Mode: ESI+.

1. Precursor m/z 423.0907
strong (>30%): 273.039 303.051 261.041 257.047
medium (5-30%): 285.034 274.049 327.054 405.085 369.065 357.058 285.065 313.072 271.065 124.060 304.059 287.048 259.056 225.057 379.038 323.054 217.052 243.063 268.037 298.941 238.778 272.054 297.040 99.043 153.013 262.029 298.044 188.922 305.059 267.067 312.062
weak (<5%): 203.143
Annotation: Likely Mangiferin, O=c1c2cc(O)c(O)cc2oc2cc(O)c(C3OC(CO)C(O)C(O)C3O)c(O)c12 or a close isomer (C19H18O11, [M+H]+). Class: Benzopyrans. Confidence 0.88. Eluted at 1.9 min.
Peak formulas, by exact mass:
  405.085: C19H17O10+ (loss of H2O)
  369.065: C19H13O8+ (loss of 3 H2O)
  357.058: C18H13O8+ (loss of CH6O3)
  323.054: C18H11O6+
  313.072: C17H13O6+
  303.051: C15H11O7+
  297.040: C16H9O6+
  273.039: C14H9O6+
  267.067: C16H11O4+
  261.041: C13H9O6+
  257.047: C14H9O5+
  243.063: C14H11O4+
  225.057: C14H9O3+
  217.052: C12H9O4+
  99.043: C5H7O2+
Chance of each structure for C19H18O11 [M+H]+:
  Mangiferin, O=c1c2cc(O)c(O)cc2oc2cc(O)c(C3OC(CO)C(O)C(O)C3O)c(O)c12, p=26%
  Isomangiferin, O=c1c2cc(O)c(O)cc2oc2c(C3OC(CO)C(O)C(O)C3O)c(O)cc(O)c12, p=10%
  O=c1c2cc(O)c(C3OC(CO)C(O)C(O)C3O)c(O)c2oc2c(O)ccc(O)c12, p=7%
  O=c1c2c(O)cc(O)cc2oc2cc(O)c(C3OC(CO)C(O)C(O)C3O)c(O)c12, p=5%
  other, p=52%

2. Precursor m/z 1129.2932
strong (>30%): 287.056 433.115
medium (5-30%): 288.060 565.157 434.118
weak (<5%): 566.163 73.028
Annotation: [2M+H]+ of C26H28O14; a weak lead is O=c1cc(-c2ccc(O)cc2)oc2c(C3OC(CO)C(O)C(O)C3OC3OC(CO)C(O)C3O)c(O)cc(O)c12 or something close to it. Another ion of the same compound would help confirm this. Confidence 0.51. Eluted at 2.1 min.
Peak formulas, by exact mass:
  287.056: C15H11O6+

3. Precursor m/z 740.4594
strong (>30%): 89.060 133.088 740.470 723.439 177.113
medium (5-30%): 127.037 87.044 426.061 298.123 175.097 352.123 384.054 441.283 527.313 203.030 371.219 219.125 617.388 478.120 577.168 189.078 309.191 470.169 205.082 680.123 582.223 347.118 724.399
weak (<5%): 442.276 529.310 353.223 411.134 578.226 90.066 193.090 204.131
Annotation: Tentatively HO-PEG16-OH, OCCOCCOCCOCCOCCOCCOCCOCCOCCOCCOCCOCCOCCOCCOCCOCCO (C32H66O17, [M+NH4]+). Class: Organooxygen compounds. Confidence 0.62. Eluted at 2.3 min.
Peak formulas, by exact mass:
  740.470: precursor
  723.439: C32H67O17+ (loss of NH3)
  470.169: C14H32NO16+
  411.134: C12H27O15+
  371.219: C23H31O4+
  353.223: C27H29+
  352.123: C13H22NO10+
  347.118: C11H23O12+
  309.191: C14H29O7+
  298.123: C21H16NO+
  177.113: C8H17O4+
  175.097: C8H15O4+
  133.088: C6H13O3+
  89.060: C4H9O2+
  87.044: C4H7O2+
Chance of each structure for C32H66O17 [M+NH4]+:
  HO-PEG16-OH, OCCOCCOCCOCCOCCOCCOCCOCCOCCOCCOCCOCCOCCOCCOCCOCCO, p=62%
  other, p=38%

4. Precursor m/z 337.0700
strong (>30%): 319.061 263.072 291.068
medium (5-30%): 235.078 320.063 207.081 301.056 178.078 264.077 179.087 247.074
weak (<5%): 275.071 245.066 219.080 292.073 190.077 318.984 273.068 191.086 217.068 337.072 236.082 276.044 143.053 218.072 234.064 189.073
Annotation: Likely formula C19H12O6 ([M+H]+, ion C19H13O6+). Confidence 0.73. Eluted at 2.4 min.
Peak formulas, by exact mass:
  337.072: precursor
  319.061: C19H11O5+ (loss of H2O)
  291.068: C18H11O4+ (loss of CH2O2)
  275.071: C18H11O3+ (loss of CH2O3)
  263.072: C17H11O3+ (loss of C2H2O3)
  247.074: C17H11O2+ (loss of C2H2O4)
  235.078: C16H11O2+
  219.080: C16H11O+
  207.081: C15H11O+

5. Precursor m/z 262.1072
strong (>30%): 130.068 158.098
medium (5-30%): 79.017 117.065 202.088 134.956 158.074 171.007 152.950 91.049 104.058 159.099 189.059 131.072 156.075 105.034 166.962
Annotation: Ion formula probably C12H17NNaO4+. Another ion of the same compound would help confirm this. Much of the strong signal is not assigned to this ion. Eluted at 2.7 min.

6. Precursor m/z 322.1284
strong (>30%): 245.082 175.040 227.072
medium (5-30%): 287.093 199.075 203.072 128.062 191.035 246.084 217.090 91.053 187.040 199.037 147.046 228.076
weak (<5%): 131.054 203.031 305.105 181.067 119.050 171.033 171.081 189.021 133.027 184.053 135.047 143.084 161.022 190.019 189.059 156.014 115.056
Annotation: Likely formula C16H16O6 ([M+NH4]+, ion C16H20NO6+). Confidence 0.79. Eluted at 2.8 min.
Peak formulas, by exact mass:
  305.105: C16H17O6+ (loss of NH3)
  287.093: C16H15O5+ (loss of H2O + NH3)
  245.082: C14H13O4+ (loss of C2H7NO2)
  227.072: C14H11O3+ (loss of C2H9NO3)
  199.075: C13H11O2+
  191.035: C10H7O4+
  187.040: C11H7O3+
  181.067: C13H9O+
  175.040: C10H7O3+
  119.050: C8H7O+
  91.053: C7H7+
Chance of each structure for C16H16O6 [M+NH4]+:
  Qianhucoumarin B, CC(=O)OC1C(O)c2c(ccc3ccc(=O)oc23)OC1(C)C, p=39%
  other, p=61%

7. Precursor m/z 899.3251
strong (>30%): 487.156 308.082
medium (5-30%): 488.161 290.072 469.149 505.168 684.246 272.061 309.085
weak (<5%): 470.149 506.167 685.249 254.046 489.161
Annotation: Ion formula probably C50H52NaO14+. Another ion of the same compound would help confirm this. Confidence 0.58. Eluted at 2.9 min.

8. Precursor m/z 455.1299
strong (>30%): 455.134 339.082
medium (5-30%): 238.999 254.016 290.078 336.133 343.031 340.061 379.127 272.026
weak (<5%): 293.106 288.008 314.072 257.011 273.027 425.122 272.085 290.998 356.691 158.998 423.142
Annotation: Ion formula probably C22H24NaO9+. Confidence 0.55. Eluted at 3.1 min.
Peak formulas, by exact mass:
  455.134: precursor
  425.122: C21H22NaO8+ (loss of CH2O)
  339.082: C17H16NaO6+
  273.027: C10H9O9+

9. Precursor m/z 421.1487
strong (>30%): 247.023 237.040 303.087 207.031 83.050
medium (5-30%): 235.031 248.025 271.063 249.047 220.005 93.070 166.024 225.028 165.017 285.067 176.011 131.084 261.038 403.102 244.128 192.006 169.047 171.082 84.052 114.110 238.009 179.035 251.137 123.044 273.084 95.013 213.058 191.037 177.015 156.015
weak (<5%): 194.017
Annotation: Likely formula C21H24O9 ([M+H]+, ion C21H25O9+). This scan alone may not settle the call. Confidence 0.87. Eluted at 3.2 min.
Peak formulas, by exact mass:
  303.087: C16H15O6+
  271.063: C15H11O5+
  261.038: C13H9O6+
  247.023: C12H7O6+
  237.040: C11H9O6+
  207.031: C10H7O5+
  179.035: C9H7O4+
  171.082: C12H11O+
  165.017: C8H5O4+
  131.084: C10H11+
  123.044: C7H7O2+
  95.013: C5H3O2+
  93.070: C7H9+
  83.050: C5H7O+
Chance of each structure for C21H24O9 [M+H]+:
  Chromomycinone, COC(C(=O)C(O)C(C)O)C1Cc2cc3cc(O)c(C)c(O)c3c(O)c2C(=O)C1O, p=41%
  Mensacarcin, COc1cccc2c1C(OC)C13OC1(C2=O)C(O)C(C)C(O)(C(=O)C1OC1C)C3O, p=3%
  other, p=56%

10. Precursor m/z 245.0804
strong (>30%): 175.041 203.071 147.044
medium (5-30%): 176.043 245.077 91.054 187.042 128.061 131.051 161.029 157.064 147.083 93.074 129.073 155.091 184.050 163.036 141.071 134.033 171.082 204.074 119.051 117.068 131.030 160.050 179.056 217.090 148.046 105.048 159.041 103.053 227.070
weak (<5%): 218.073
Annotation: Ion formula probably C14H13O4+. Class: Coumarins and derivatives. Confidence 0.84. Eluted at 3.4 min.
Peak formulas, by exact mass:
  227.070: C14H11O3+ (loss of H2O)
  203.071: C12H11O3+ (loss of C2H2O)
  175.041: C10H7O3+ (loss of C4H6O)
  171.082: C12H11O+ (loss of C2H2O3)
  157.064: C11H9O+ (loss of C3H4O3)
  147.044: C9H7O2+ (loss of C5H6O2)
  141.071: C11H9+
  119.051: C8H7O+
  103.053: C8H7+
  91.054: C7H7+
Chance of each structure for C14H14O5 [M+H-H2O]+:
  Khellactone, CC1(C)Oc2ccc3ccc(=O)oc3c2C(O)C1O, p=30%
  other, p=70%

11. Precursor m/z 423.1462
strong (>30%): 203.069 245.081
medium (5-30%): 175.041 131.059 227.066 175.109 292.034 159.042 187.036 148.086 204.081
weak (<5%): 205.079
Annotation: Ion formula probably C24H23O7+. This scan alone may not settle the call. Confidence 0.79. Eluted at 3.4 min.
Peak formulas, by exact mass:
  245.081: C14H13O4+
  203.069: C12H11O3+
Chance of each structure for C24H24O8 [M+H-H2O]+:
  auranticin A, CC=C(C)c1cc(OC)c(C)c2c1Oc1c(CO)c(O)cc(C(C)=CC(=O)O)c1C(=O)O2, p=30%
  other, p=70%

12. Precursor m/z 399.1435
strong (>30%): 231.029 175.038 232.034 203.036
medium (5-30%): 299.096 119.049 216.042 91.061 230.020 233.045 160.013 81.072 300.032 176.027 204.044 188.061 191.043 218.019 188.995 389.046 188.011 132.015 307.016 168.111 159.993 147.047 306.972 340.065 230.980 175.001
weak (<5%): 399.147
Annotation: The ion is C22H23O7+. Class: Coumarins and derivatives. Confidence 0.93. Eluted at 3.4 min.
Peak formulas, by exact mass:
  399.147: precursor
  233.045: C12H9O5+
  231.029: C12H7O5+
  203.036: C11H7O4+
  175.038: C10H7O3+
  119.049: C8H7O+
Chance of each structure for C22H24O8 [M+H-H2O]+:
  CC=C(C)C(=O)OC(COc1c2occc2c(OC)c2ccc(=O)oc12)C(C)(C)O, p=30%
  other, p=70%

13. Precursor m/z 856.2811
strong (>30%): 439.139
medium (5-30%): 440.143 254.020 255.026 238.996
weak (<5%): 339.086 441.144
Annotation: Ion formula probably C44H48NaO16+. The selected precursor is its M+1 isotope peak. Confidence 0.70. Eluted at 3.4 min.

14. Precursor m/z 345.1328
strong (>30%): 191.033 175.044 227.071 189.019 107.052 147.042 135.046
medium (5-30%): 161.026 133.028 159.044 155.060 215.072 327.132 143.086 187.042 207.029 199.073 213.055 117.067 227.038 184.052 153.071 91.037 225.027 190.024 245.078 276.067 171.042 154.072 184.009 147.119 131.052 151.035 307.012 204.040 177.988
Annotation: Likely formula C19H20O6 ([M+H]+, ion C19H21O6+). Class: Coumarins and derivatives. Confidence 0.81. Eluted at 3.4 min.
Peak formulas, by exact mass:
  227.071: C14H11O3+
  215.072: C13H11O3+
  213.055: C13H9O3+
  207.029: C10H7O5+
  199.073: C13H11O2+
  191.033: C10H7O4+
  171.042: C11H7O2+
  159.044: C10H7O2+
  153.071: C12H9+
  147.119: C11H15+
  147.042: C9H7O2+
  143.086: C11H11+
  133.028: C8H5O2+
Chance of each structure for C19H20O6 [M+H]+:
  Isolaserpitin, CC=C(C)C(=O)OC1C(O)c2c(ccc3ccc(=O)oc23)OC1(C)C, p=15%
  CC(C)=CC(=O)OC1C(O)c2c(ccc3ccc(=O)oc23)OC1(C)C, p=12%
  Lasepitin, CC=C(C)C(=O)OC1c2c(ccc3ccc(=O)oc23)OC(C)(C)C1O, p=11%
  Daucoidin A, CC=C(C)C(=O)OC(C)(C)C1Oc2ccc3ccc(=O)oc3c2C1O, p=6%
  CC(C)=CC(=O)OC1c2c(ccc3ccc(=O)oc23)OC(C)(C)C1O, p=4%
  other, p=52%

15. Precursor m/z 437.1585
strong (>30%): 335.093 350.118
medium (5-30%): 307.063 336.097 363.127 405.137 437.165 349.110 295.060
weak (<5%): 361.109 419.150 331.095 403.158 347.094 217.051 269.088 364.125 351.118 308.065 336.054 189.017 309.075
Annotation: Ion formula probably C25H25O7+. This scan alone may not settle the call. Confidence 0.71. Eluted at 3.8 min.
Peak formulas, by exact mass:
  437.165: precursor
  419.150: C25H23O6+ (loss of H2O)
  405.137: C24H21O6+ (loss of CH4O)
  363.127: C22H19O5+ (loss of C3H6O2)
  361.109: C22H17O5+ (loss of C3H8O2)
  349.110: C21H17O5+ (loss of C4H8O2)
  335.093: C20H15O5+
  307.063: C18H11O5+
  295.060: C17H11O5+
Chance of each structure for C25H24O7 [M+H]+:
  Erysenegalensein J, CC(C)=CCc1c2c(c(O)c3c1OC1Oc4cc(O)ccc4C1(O)C3=O)C=CC(C)(C)O2, p=27%
  other, p=73%

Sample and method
Mass spectrometer: Maxis II HD Bruker q-TOF
Sample metadata: run type: standard; material: 2-hydroxy-1-phenyl-5,6,7,8-tetrahydropyrrolizin-3-one
Dataset: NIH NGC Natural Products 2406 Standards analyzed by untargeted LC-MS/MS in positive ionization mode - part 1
Keywords: Natural Products, NIH, Standards, Spectral libraries, Pure compounds
MassIVE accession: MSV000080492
